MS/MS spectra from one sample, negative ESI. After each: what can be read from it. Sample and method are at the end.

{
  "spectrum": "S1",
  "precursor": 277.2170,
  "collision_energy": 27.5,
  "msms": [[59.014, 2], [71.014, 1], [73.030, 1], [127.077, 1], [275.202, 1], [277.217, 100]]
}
C18H29O2-; most likely C18H30O2 as [M-H]-. No structure assigned. Likely class: Fatty Acyls.
Peak formulas, by exact mass: 59.014: C2H3O2-; 71.014: C3H3O2-; 73.030: C3H5O2-; 127.077: C7H11O2-; 277.217: C18H29O2- (precursor)

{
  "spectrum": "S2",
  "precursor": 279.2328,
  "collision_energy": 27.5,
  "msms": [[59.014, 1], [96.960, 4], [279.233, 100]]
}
Ion formula probably C18H31O2-.

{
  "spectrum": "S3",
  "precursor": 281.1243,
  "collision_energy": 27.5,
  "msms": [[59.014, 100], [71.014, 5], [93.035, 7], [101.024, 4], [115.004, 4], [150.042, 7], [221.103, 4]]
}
C11H21O8-; most likely C9H18O6 as [M+CH3COO]-. No structure assigned.
Chance of each structure for C9H18O6 [M+CH3COO]-: 2-(hydroxymethyl)-6-propan-2-yloxyoxane-3,4,5-triol, CC(C)OC1OC(CO)C(O)C(O)C1O, p=0.11; 2,5-bis(hydroxymethyl)-2-propan-2-yloxyoxolane-3,4-diol, CC(C)OC1(CO)OC(CO)C(O)C1O, p=0.04; other, p=0.85
Peak formulas, by exact mass: 59.014: C2H3O2-; 71.014: C3H3O2-; 93.035: C6H5O-; 101.024: C4H5O3-

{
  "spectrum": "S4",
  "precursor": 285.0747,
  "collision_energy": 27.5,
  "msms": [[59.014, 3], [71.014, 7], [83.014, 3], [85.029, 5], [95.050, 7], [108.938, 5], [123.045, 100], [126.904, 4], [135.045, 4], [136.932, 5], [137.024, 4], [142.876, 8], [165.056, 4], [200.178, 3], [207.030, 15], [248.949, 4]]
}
Candidate ion formulas, none certain: C9H18O8P- 0.75. Under C9H18O8P-: fragment formulas: 135.045 C8H7O2-, 123.045 C7H7O2-, 95.050 C6H7O-, 85.029 C4H5O2-, 71.014 C3H3O2-.

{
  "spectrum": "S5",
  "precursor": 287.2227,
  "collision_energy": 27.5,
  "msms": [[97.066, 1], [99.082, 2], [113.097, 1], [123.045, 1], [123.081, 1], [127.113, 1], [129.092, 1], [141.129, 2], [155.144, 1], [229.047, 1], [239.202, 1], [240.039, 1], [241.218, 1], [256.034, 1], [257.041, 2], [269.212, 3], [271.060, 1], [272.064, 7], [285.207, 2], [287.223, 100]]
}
Composition C16H31O4-; not identified further.

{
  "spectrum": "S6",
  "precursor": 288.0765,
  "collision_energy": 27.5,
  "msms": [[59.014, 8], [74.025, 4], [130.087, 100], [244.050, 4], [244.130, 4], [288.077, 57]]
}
Low-mass fragments fit 130.087 C6H12NO2-, 59.014 C2H3O2-. Candidate ion formulas, none certain: C8H18NO8S- 0.41; C8H20NO6P2- 0.10.

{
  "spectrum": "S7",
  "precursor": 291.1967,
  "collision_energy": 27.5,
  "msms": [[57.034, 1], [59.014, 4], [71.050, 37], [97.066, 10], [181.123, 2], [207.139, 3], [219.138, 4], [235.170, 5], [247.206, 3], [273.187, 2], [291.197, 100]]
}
Probably FA 18:4;O, C18H28O3, as [M-H]-.
Peak formulas, by exact mass: 59.014: C2H3O2-; 71.050: C4H7O-; 97.066: C6H9O-; 181.123: C11H17O2-; 207.139: C13H19O2- (C5H8O lost); 235.170: C15H23O2- (C3H4O lost); 247.206: C17H27O- (CO2 lost); 273.187: C18H25O2- (H2O lost); 291.197: C18H27O3- (precursor)

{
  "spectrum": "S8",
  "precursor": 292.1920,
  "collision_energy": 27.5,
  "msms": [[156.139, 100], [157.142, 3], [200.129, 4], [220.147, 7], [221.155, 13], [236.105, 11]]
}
Likely Nonivamide, CCCCCCCCC(=O)NCc1ccc(O)c(OC)c1 (C17H27NO3, [M-H]-). Likely class: Phenols.
Chance of each structure for C17H27NO3 [M-H]-: Nonivamide, CCCCCCCCC(=O)NCc1ccc(O)c(OC)c1, p=0.74; Nordihydrocapsaicin, COc1cc(CNC(=O)CCCCCC(C)C)ccc1O, p=0.16; other, p=0.10
Peak formulas, by exact mass: 156.139: C9H18NO- (*NC(=O)CCCCCCCC); 221.155: C14H21O2- (C3H5NO lost)

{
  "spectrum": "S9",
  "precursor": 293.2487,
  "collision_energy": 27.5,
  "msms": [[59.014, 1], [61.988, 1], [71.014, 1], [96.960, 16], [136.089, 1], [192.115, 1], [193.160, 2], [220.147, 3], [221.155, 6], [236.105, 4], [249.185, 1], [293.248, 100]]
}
Ion formula probably C19H33O2-.

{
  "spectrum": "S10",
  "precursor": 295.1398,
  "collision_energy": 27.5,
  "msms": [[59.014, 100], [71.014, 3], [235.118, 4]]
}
C12H23O8-; most likely C10H20O6 as [M+CH3COO]-. No structure assigned.
Peak formulas, by exact mass: 59.014: C2H3O2-

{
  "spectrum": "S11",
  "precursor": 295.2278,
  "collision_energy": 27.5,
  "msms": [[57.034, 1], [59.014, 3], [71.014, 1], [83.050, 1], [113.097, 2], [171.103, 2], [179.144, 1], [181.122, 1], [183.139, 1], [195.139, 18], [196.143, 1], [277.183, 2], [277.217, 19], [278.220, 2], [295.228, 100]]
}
Composition C18H31O3-; not identified further. Likely class: Fatty Acyls.
Peak formulas, by exact mass: 57.034: C3H5O-; 59.014: C2H3O2-; 113.097: C7H13O-; 171.103: C9H15O3-; 179.144: C12H19O-; 183.139: C11H19O2-; 195.139: C12H19O2-; 295.228: C18H31O3- (precursor)

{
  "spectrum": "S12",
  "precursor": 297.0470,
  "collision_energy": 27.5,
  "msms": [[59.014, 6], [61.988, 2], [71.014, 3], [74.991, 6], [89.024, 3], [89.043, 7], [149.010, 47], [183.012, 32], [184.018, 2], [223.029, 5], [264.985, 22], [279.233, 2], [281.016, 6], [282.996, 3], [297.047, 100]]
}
Low-mass fragments fit 89.024 C3H5O3-, 71.014 C3H3O2-, 59.014 C2H3O2-.

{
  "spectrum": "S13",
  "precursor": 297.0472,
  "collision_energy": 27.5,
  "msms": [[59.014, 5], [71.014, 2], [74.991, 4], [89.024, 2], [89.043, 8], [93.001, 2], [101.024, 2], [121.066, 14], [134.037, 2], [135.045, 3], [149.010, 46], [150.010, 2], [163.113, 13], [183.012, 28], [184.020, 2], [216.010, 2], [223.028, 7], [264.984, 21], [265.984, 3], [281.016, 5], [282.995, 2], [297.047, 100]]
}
Low-mass fragments fit 59.014 C2H3O2-.

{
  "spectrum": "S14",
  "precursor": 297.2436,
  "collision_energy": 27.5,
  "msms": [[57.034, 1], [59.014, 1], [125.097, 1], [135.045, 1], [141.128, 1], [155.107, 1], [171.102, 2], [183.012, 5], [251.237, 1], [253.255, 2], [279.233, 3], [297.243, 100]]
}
Composition C18H33O3-; not identified further. Likely class: Fatty Acyls.
Peak formulas, by exact mass: 57.034: C3H5O-; 59.014: C2H3O2-; 125.097: C8H13O-; 141.128: C9H17O-; 155.107: C9H15O2-; 171.102: C9H15O3-; 253.255: C17H33O- (CO2 lost); 279.233: C18H31O2- (H2O lost); 297.243: C18H33O3- (precursor)

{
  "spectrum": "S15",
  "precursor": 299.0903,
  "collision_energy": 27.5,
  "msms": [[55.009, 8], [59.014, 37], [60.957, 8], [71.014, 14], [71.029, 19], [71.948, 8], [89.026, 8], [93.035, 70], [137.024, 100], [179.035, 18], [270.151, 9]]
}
Candidate ion formulas, none certain: C10H20O8P- 0.77. Under C10H20O8P-: assigned ions: 179.035 C9H7O4-, 137.024 C7H5O3-, 93.035 C6H5O-, 89.026 C3H5O3-, 71.014 C3H3O2-, 59.014 C2H3O2-.

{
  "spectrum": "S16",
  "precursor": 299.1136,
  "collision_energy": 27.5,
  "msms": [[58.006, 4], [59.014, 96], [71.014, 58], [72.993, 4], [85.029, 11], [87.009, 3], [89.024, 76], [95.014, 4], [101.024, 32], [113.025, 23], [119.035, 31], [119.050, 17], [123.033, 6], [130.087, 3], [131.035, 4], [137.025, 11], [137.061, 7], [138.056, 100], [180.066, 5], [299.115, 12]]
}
Composition C14H19O7-; not identified further. Likely class: Organooxygen compounds.
Peak formulas, by exact mass: 59.014: C2H3O2-; 71.014: C3H3O2-; 72.993: C2HO3-; 85.029: C4H5O2-; 89.024: C3H5O3-; 95.014: C5H3O2-; 101.024: C4H5O3-; 113.025: C5H5O3-; 119.035: C4H7O4-; 119.050: C8H7O-; 131.035: C5H7O4-; 137.025: C7H5O3-; 137.061: C8H9O2-; 299.115: C14H19O7- (precursor)

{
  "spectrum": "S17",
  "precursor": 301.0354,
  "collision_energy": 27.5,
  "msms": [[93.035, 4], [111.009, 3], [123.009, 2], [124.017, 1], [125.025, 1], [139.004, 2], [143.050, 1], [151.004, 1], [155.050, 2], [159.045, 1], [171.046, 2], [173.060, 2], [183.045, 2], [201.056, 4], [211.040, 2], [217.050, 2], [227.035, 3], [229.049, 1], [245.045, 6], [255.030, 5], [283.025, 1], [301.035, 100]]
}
Composition C15H9O7-; not identified further.
Peak formulas, by exact mass: 111.009: C5H3O3-; 124.017: C6H4O3-•; 155.050: C11H7O-; 171.046: C11H7O2-; 183.045: C12H7O2-; 201.056: C12H9O3- (C3O4 lost); 211.040: C13H7O3- (C2H2O4 lost); 217.050: C12H9O4- (C3O3 lost); 227.035: C13H7O4- (C2H2O3 lost); 301.035: C15H9O7- (precursor)

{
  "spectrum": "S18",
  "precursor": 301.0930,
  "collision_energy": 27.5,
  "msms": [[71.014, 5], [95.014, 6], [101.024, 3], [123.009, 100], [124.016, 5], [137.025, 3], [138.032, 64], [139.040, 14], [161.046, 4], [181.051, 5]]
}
Tentatively Tachioside, COc1cc(OC2OC(CO)C(O)C(O)C2O)ccc1O or a related isomer (C13H18O8, [M-H]-). Likely class: Organooxygen compounds.
Chance of each structure for C13H18O8 [M-H]-: Tachioside, COc1cc(OC2OC(CO)C(O)C(O)C2O)ccc1O, p=0.18; Methoxybenzenediol + O-Hex, COc1cc(O)ccc1OC1OC(CO)C(O)C(O)C1O, p=0.05; other, p=0.77
Peak formulas, by exact mass: 71.014: C3H3O2-; 95.014: C5H3O2-; 138.032: C7H6O3-•; 139.040: C7H7O3-; 181.051: C9H9O4-

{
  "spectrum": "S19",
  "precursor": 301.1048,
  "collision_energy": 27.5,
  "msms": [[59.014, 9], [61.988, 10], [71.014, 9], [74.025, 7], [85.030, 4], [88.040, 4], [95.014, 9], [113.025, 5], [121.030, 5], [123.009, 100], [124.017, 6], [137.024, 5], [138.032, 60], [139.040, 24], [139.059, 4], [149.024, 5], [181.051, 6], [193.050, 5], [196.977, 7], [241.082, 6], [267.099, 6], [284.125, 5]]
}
Low-mass fragments fit 139.040 C7H7O3-, 95.014 C5H3O2-, 74.025 C2H4NO2-, 71.014 C3H3O2-, 59.014 C2H3O2-. Candidate ion formulas, none certain: C12H17N2O7- 0.36.

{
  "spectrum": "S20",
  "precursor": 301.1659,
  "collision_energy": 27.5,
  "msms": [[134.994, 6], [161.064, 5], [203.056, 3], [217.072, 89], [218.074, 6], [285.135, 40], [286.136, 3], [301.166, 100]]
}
Candidate ion formulas, none certain: C15H25O6- 0.89. If right, neutral C15H26O6, [M-H]-. Under C15H25O6-: fragment formulas: 285.135 C14H21O6-, 217.072 C9H13O6-, 134.994 C3H3O6-.

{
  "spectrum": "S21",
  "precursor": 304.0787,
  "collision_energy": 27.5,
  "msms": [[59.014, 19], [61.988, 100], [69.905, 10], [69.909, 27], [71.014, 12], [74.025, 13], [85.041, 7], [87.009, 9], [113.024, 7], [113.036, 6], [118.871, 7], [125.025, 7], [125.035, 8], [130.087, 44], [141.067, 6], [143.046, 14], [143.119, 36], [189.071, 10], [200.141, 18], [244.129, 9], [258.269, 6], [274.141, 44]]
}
Low-mass fragments fit 130.087 C6H12NO2-, 125.025 C6H5O3-, 113.036 C4H5N2O2-, 87.009 C3H3O3-, 85.041 C3H5N2O-, 74.025 C2H4NO2-, 71.014 C3H3O2-, 59.014 C2H3O2-.

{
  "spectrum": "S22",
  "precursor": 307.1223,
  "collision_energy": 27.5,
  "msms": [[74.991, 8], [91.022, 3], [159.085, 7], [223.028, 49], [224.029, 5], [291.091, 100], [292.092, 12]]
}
Candidate ion formulas, none certain: C13H23O6S- 0.83; C16H20ClN2O2- 0.16. If right, neutral C13H24O6S, [M-H]-. Under C13H23O6S-: fragments: 291.091 C12H19O6S-, 223.028 C7H11O6S-, 159.085 C8H15OS-, 74.991 C2H3OS-.

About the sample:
Source given for the study: Arundina graminifolia
Mass spectrometer: Q Exactive
Project: Reference metabolome of Arundina graminifolia, several tissues, redundant spectra removed
